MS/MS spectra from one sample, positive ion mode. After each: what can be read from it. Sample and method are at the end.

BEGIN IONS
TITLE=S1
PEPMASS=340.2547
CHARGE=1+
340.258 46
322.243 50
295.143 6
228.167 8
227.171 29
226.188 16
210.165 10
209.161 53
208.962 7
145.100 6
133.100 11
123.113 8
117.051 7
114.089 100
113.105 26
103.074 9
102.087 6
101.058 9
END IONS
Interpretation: Tentative composition C18H34N3O3+. A better scan would help confirm this. Much of the strong signal is not assigned to this ion. Retention time: 354 s. CE 25.

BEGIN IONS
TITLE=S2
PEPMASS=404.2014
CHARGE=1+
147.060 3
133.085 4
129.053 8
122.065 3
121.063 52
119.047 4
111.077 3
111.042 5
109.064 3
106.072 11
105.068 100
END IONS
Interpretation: Ion C22H30NO6+, likely [M+NH4]+ of C22H26O6; structure open. This ion alone may not settle the call. (p = 0.75). Retention time: 357 s. CE 30.
Fragment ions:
129.053: C6H9O3+
105.068: C8H9+

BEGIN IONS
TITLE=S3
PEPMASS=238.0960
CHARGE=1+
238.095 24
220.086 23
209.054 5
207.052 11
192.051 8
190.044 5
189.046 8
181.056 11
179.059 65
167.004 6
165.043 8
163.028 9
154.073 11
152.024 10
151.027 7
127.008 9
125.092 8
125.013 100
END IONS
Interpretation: Ion formula C13H17ClNO+; adduct and structure open. A better scan would help confirm this. Much of the strong signal is not assigned to this ion. Retention time: 357 s. CE 17.

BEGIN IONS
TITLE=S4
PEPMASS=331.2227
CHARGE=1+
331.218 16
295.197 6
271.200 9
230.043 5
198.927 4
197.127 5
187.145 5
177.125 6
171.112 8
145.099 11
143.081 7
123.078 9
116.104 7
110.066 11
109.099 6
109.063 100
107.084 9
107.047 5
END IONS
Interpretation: Ion C21H31O3+, likely [M+H]+ of C21H30O3; structure open. Likely class: Steroids and steroid derivatives. A better scan would help confirm this. (p = 0.93). Retention time: 358 s. CE 24.
Structure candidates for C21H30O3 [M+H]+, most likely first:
30% hydroxyprogesterone, CC(=O)C1(O)CCC2C3CCC4=CC(=O)CCC4(C)C3CCC21C
14% 16alpha-hydroxyprogesterone, CC(=O)C1C(O)CC2C3CCC4=CC(=O)CCC4(C)C3CCC21C
6% CC1CC2C(C(=O)CO)CCC2C2CCC3=CC(=O)CCC3(C)C12
4% CC(=O)C1CCC2(O)C3CCC4=CC(=O)CCC4(C)C3CCC12C
4% 12b-hydroxy-pregn-4-en-3,20-dione, CC(=O)C1CCC2C3CCC4=CC(=O)CCC4(C)C3CC(O)C12C
42% something else
Fragment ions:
145.099: C11H13+
109.063: C7H9O+
107.084: C8H11+

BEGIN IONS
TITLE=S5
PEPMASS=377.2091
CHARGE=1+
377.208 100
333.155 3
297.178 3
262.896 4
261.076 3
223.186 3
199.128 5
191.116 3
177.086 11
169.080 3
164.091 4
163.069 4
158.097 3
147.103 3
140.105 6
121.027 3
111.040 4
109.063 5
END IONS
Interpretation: Unknown. Retention time: 358 s. CE 28.

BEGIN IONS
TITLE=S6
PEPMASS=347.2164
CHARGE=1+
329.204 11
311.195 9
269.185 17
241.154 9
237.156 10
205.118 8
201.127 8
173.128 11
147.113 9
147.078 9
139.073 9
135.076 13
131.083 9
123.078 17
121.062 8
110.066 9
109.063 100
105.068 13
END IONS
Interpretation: Ranked ion formulas (unconfirmed): C19H32NaO4+ 0.27. Retention time: 361 s. CE 25.

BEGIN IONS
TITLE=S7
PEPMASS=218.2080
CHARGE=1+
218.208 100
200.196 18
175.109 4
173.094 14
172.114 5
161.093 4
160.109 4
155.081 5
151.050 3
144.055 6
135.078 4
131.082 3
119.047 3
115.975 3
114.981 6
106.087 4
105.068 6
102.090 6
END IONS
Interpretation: Precursor loses H2O to 200.196. Retention time: 362 s. CE 15.

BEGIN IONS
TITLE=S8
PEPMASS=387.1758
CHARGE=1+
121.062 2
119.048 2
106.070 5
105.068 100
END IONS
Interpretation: Tentatively Cc1ccc(C2OC3COC(c4ccc(C)cc4)OC3C(C(O)CO)O2)cc1 (C22H26O6, [M+H]+). (p = 0.51). Retention time: 364 s. CE 29.
Structure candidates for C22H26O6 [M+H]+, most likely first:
51% Cc1ccc(C2OC3COC(c4ccc(C)cc4)OC3C(C(O)CO)O2)cc1
5% Cc1ccc(C2OCC(C3OC(c4ccc(C)cc4)OC3C(O)CO)O2)cc1
4% Cc1ccc(C2OCC(C(O)C(O)C3COC(c4ccc(C)cc4)O3)O2)cc1
40% something else
Fragment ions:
105.068: C8H9+

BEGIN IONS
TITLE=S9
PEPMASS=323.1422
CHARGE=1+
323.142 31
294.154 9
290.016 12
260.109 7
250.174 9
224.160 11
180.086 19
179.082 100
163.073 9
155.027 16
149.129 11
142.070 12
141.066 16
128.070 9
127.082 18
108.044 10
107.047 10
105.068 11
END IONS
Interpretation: Tentative composition C15H24NaO6+. This ion alone may not settle the call. (p = 0.58). Retention time: 364 s. CE 23.
Fragment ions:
323.142: C15H24NaO6+ precursor
105.068: C8H9+

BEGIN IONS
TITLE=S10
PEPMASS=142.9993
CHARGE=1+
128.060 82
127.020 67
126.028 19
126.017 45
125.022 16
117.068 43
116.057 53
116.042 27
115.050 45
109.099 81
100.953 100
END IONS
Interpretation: Precursor loses C3H6 to 100.953. Retention time: 365 s. CE 9.

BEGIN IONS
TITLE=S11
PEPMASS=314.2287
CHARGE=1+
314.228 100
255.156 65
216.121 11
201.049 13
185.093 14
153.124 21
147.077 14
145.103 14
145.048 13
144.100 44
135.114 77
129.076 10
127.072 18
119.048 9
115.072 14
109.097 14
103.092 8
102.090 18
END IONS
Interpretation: Ion formula C17H32NO4+; adduct and structure open. A better scan would help confirm this. Much of the strong signal is not assigned to this ion. Retention time: 367 s. CE 23.

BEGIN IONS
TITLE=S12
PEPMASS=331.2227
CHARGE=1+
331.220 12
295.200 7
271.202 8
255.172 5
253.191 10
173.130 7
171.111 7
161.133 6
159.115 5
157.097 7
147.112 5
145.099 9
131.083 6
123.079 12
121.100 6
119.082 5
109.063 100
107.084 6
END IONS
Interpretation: Tentatively hydroxyprogesterone, CC(=O)C1(O)CCC2C3CCC4=CC(=O)CCC4(C)C3CCC21C (C21H30O3, [M+H]+). Likely class: Steroids and steroid derivatives. (p = 0.55). Retention time: 367 s. CE 24.
Structure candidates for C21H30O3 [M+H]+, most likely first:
55% hydroxyprogesterone, CC(=O)C1(O)CCC2C3CCC4=CC(=O)CCC4(C)C3CCC21C
11% 16alpha-hydroxyprogesterone, CC(=O)C1C(O)CC2C3CCC4=CC(=O)CCC4(C)C3CCC21C
5% CC(=O)C1CCC2(O)C3CCC4=CC(=O)CCC4(C)C3CCC12C
5% CC(=O)C1(O)CC(C)C2C3CCC4=CC(=O)CCC4C3CCC21C
3% 15beta-Hydroxyprogesterone, CC(=O)C1CC(O)C2C3CCC4=CC(=O)CCC4(C)C3CCC12C
21% something else
Fragment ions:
331.220: C21H31O3+ precursor
271.202: C19H27O+ (C2H4O2 lost)
255.172: C18H23O+ (C3H8O2 lost)
159.115: C12H15+
145.099: C11H13+
123.079: C8H11O+
121.100: C9H13+
109.063: C7H9O+
107.084: C8H11+

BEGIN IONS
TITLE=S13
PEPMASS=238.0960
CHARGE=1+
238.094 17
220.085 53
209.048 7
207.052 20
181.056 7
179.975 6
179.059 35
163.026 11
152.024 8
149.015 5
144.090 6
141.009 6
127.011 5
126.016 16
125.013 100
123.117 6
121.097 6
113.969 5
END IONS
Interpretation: Ion formula C13H17ClNO+; adduct and structure open. A better scan would help confirm this. Retention time: 368 s. CE 17.

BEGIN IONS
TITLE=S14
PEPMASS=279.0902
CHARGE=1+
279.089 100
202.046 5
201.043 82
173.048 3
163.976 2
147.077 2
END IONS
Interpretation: [M+H]+ of C18H15OP, probably Triphenylphosphine oxide, O=P(c1ccccc1)(c1ccccc1)c1ccccc1. Retention time: 369 s. CE 20.

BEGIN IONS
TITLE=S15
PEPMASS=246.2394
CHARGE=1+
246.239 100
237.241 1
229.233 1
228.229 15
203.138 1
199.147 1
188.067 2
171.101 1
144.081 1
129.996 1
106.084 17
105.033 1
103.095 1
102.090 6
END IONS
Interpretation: Ion formula C14H32NO2+; adduct and structure open. A better scan would help confirm this. (p = 0.90). Retention time: 370 s. CE 17.
Fragment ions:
246.239: C14H32NO2+ precursor
228.229: C14H30NO+ (H2O lost)

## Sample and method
Organism: Homo sapiens
Instrument: Agilent 6550 QTOF
This injection: material: follicular fluid; method: RPLC positive mode; sample source: Follicular fluid; fertility status: Control
Project: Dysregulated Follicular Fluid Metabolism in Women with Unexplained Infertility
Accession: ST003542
